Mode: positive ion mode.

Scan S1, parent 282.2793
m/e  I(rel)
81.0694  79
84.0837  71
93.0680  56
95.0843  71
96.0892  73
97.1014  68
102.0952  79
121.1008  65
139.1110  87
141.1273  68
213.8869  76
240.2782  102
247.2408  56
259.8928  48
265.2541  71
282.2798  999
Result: The ion is C18H36NO+. Elutes at 8.1 min.

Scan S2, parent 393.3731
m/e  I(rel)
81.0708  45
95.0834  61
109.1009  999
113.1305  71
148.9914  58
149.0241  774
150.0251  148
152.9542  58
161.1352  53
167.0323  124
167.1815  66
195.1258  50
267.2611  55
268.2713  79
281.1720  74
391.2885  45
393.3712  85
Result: Ion formula probably C26H49O2+. A better scan would help confirm this. Much of the strong signal is not assigned to this ion. Elutes at 8.4 min.

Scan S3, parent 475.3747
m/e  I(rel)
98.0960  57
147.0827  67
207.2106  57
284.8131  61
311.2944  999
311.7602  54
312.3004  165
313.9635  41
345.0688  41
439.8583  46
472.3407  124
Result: Tentative formulas, best first: C25H51N2O6+ (48% of fragment height). Small ions: 98.0960 C6H12N+. Elutes at 8.0 min.

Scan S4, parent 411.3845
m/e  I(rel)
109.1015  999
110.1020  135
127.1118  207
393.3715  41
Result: The ion is C26H51O3+. A better scan would help confirm this. Confidence 0.97. Elutes at 8.3 min.
Peak formulas, by exact mass: 393.3715 C26H49O2+ (H2O lost) | 127.1118 C8H15O+ | 109.1015 C8H13+
Ranked candidates for C26H50O3 [M+H]+: 4-(oxolan-2-yl)butan-2-yl octadecanoate, CCCCCCCCCCCCCCCCCC(=O)OC(C)CCC1CCCO1 (0.13) | 6-(oxiran-2-yl)hexyl octadecanoate, CCCCCCCCCCCCCCCCCC(=O)OCCCCCCC1CO1 (0.04) | something else (0.83)

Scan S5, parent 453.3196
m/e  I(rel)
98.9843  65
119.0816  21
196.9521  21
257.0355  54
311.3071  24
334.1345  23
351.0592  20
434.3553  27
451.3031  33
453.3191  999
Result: Ion formula probably C26H45O6+. A better scan would help confirm this. Elutes at 8.0 min.

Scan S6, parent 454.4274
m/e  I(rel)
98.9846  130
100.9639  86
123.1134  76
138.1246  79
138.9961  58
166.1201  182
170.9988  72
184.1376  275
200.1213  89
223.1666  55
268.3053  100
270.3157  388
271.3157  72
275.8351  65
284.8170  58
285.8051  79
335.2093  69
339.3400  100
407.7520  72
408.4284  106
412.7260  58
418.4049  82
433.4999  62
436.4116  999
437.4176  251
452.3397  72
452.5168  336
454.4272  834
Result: Ion formula probably C28H56NO3+. Confidence 0.57. Elutes at 8.3 min.
Peak formulas, by exact mass: 454.4272 precursor | 436.4116 C28H54NO2+ (H2O lost) | 418.4049 C28H52NO+ (2 H2O lost) | 270.3157 C18H40N+

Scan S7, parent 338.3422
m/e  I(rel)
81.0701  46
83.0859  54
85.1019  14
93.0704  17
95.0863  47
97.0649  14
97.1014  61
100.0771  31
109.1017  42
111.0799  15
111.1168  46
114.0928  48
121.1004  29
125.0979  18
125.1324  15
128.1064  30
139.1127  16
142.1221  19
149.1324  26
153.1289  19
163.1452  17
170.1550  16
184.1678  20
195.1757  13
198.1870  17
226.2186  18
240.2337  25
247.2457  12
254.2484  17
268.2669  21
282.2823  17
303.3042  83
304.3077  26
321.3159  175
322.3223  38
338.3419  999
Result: Tentatively the lipid FA 22:1 amide (C22H43NO, [M+H]+). Confidence 0.50. Elutes at 8.4 min.
Peak formulas, by exact mass: 338.3419 precursor | 321.3159 C22H41O+ (NH3 lost) | 303.3042 C22H39+ (H2O + NH3 lost) | 254.2484 C16H32NO+ (C6H12 lost) | 149.1324 C11H17+ | 142.1221 C8H16NO+ | 128.1064 C7H14NO+ | 125.1324 C9H17+ | 121.1004 C9H13+ | 111.1168 C8H15+ | 111.0799 C7H11O+ | 109.1017 C8H13+ | 97.1014 C7H13+ | 97.0649 C6H9O+ | 95.0863 C7H11+ | 93.0704 C7H9+ | 85.1019 C6H13+ | 83.0859 C6H11+ | 81.0701 C6H9+

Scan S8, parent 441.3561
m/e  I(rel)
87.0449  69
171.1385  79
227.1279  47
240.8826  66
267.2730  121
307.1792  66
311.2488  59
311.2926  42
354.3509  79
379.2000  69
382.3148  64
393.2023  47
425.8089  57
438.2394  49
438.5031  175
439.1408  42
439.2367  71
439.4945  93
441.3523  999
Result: Small ions: 171.1385 C10H19O2+, 87.0449 C4H7O2+. Elutes at 7.9 min.

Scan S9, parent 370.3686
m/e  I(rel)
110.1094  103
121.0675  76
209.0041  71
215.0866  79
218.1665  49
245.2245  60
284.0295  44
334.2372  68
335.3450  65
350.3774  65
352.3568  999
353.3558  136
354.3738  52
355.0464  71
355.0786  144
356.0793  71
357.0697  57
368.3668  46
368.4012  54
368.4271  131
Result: Ion formula probably C23H48NO2+. Confidence 0.84. Elutes at 8.3 min.
Peak formulas, by exact mass: 352.3568 C23H46NO+ (H2O lost)

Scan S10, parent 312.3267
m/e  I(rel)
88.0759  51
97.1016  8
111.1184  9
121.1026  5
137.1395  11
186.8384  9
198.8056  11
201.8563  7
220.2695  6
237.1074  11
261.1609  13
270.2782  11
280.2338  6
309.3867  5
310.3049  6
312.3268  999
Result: Ion formula probably C20H42NO+. Elutes at 8.0 min.

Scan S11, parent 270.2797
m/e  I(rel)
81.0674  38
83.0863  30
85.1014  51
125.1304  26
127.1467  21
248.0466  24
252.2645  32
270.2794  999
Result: The ion is C17H36NO+. Elutes at 8.2 min.

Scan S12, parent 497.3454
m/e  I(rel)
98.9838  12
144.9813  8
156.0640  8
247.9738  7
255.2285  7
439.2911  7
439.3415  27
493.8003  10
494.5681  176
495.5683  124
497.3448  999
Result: Ion formula probably C28H49O7+. A better scan would help confirm this. Elutes at 8.0 min.

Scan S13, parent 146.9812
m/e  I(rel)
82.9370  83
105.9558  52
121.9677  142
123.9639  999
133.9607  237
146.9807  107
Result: Likely inorganic or metal-containing ion. Confidence 0.80. Elutes at 8.5 min.

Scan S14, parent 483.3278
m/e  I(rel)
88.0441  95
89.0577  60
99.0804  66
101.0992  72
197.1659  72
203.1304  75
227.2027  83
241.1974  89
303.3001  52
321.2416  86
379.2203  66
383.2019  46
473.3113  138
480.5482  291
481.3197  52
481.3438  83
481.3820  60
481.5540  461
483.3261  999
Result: Ion formula probably C25H48NaO7+. Another ion of the same compound would help confirm this. Elutes at 8.0 min.

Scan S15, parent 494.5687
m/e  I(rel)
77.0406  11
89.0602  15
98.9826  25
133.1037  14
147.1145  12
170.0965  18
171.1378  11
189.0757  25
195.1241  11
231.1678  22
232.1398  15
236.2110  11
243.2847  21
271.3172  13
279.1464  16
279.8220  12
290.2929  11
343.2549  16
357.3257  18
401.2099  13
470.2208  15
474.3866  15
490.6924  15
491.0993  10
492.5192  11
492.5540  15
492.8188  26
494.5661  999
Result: Ion formula probably C34H72N+. A better scan would help confirm this. Elutes at 8.3 min.

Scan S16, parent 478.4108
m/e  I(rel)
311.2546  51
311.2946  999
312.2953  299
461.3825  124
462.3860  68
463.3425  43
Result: The ion is C26H56NO6+. Much of the strong signal is not assigned to this ion. Elutes at 8.1 min.

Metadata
Source: Homo sapiens
MS platform: maXis
Study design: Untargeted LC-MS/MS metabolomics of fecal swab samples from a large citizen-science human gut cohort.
Clinical group: healthy
Extract: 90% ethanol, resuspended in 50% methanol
Material: feces
Data set: AmericanGut3K dataset
MassIVE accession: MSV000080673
